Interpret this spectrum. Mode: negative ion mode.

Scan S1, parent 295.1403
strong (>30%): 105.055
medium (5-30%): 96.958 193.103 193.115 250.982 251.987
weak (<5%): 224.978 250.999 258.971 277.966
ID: Best ion formula, uncertain: C12H23O8-. Collision energy 35.
Peak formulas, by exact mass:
105.055 C4H9O3-
